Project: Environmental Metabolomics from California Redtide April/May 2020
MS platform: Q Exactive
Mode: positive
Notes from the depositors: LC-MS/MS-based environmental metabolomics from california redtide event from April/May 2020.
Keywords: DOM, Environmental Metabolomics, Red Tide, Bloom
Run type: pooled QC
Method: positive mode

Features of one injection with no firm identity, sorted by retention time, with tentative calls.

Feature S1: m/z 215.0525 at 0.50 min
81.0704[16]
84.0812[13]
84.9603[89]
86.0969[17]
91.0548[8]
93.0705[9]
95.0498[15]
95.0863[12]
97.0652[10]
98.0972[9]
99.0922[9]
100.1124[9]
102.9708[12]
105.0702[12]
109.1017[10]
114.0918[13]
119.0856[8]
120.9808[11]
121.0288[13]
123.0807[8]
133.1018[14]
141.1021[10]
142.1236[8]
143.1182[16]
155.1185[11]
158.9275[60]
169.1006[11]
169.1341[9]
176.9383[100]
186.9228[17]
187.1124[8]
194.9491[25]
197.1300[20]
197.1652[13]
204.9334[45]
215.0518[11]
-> Fragments with one fitting formula: 91.0548 C7H7+.

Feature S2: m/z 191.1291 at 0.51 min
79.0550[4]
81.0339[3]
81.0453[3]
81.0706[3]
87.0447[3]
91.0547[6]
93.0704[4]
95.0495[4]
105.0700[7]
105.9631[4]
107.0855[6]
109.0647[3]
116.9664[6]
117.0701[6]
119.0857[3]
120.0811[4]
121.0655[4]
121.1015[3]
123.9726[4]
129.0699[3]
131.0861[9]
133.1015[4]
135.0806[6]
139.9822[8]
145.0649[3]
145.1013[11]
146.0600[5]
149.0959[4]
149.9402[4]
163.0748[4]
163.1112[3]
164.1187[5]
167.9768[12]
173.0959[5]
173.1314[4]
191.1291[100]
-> Neutral losses: HCN to 164.1187. Fragments with one fitting formula: 164.1187 C9H14N3+, 149.0959 C10H13O+, 145.1013 C11H13+, 135.0806 C9H11O+, 133.1015 C10H13+, 131.0861 C10H11+, 121.1015 C9H13+, 120.0811 C8H10N+, 119.0857 C9H11+, 117.0701 C9H9+, 81.0453 C4H5N2+. Possible markers: 120.0811 (phenylalanine immonium).

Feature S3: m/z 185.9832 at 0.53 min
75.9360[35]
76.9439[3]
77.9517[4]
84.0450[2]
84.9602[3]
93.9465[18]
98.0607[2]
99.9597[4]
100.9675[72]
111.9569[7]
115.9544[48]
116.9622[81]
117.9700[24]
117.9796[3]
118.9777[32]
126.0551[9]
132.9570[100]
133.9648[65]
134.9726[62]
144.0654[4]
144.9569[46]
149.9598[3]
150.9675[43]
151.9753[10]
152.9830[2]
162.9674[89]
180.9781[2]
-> Likely inorganic or metal-containing ion. Estimated probability 0.80.

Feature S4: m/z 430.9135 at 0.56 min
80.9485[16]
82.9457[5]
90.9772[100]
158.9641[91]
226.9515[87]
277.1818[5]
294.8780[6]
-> Likely salt cluster ion: C6H6O12Na7+. Estimated probability 0.84.

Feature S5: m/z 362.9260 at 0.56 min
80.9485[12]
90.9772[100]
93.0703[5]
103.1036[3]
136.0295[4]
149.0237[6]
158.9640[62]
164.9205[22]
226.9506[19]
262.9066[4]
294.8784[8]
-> Likely inorganic or metal-containing ion. Estimated probability 0.80.

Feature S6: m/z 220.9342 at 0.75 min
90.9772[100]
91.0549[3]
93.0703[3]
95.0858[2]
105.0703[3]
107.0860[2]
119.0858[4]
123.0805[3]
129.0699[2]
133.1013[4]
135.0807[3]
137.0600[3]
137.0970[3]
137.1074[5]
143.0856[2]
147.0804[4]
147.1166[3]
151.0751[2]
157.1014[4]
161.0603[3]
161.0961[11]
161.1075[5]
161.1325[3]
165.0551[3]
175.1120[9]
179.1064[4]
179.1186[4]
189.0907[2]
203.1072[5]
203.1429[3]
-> Likely inorganic or metal-containing ion. This scan alone may not settle the call. Estimated probability 0.72.

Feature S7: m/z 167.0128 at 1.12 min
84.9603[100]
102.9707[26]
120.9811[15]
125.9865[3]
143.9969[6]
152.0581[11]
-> Likely inorganic or metal-containing ion. Estimated probability 0.80.

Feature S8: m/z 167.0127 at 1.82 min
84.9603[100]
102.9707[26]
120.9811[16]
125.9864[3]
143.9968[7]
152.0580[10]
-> Likely inorganic or metal-containing ion. Estimated probability 0.80.

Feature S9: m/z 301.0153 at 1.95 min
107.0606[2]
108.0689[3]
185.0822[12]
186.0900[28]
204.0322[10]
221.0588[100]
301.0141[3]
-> Candidate ion formulas, none certain: C10H10ClN4O3S+, score 0.35. Neutral losses: SO3 to 221.0588.

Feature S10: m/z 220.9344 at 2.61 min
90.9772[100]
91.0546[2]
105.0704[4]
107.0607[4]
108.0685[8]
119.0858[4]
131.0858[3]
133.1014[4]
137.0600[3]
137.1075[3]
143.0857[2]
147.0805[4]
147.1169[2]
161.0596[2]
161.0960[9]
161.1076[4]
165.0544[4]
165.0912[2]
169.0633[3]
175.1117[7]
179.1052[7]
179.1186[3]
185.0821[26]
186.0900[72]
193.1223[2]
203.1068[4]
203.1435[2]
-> Likely inorganic or metal-containing ion. This scan alone may not settle the call. Estimated probability 0.78.

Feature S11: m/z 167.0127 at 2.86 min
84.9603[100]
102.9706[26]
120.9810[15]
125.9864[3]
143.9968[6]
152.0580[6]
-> Likely inorganic or metal-containing ion. Estimated probability 0.80.

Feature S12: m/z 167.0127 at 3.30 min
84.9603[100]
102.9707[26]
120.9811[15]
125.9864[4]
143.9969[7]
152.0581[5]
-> Likely inorganic or metal-containing ion. Estimated probability 0.80.

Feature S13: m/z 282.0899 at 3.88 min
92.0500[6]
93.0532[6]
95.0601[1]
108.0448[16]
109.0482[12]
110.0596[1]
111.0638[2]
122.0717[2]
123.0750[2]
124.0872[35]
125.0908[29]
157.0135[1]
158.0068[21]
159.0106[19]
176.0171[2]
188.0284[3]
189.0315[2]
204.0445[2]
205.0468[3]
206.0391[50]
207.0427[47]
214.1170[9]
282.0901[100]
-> Fragments with one fitting formula: 124.0872 C6H10N3+, 108.0448 C6H6NO+, 92.0500 C6H6N+.

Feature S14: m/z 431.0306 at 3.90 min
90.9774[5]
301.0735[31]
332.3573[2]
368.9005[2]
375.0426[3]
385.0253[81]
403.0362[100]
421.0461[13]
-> Neutral losses: CO to 403.0362, CH2O2 to 385.0253.

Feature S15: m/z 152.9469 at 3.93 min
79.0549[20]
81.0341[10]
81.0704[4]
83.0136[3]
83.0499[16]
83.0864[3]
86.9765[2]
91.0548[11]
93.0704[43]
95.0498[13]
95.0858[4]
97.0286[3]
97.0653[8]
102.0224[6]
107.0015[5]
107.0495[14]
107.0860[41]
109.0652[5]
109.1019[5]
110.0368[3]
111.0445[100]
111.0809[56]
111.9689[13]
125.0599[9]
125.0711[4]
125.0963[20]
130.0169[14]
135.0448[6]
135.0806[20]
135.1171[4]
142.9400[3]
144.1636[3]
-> Not annotated.

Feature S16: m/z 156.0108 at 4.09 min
80.0502[5] C5H6N+ (CO2S lost)
84.9604[2]
92.0500[68] C6H6N+ (O2S lost)
96.0450[4] C5H6NO+ (COS lost)
108.0448[100] C6H6NO+ (OS lost)
110.0604[38]
114.0554[5]
138.0549[2]
156.0116[8] precursor
-> Likely formula C6H5NO2S ([M+H]+, ion C6H6NO2S+). Estimated probability 0.85.
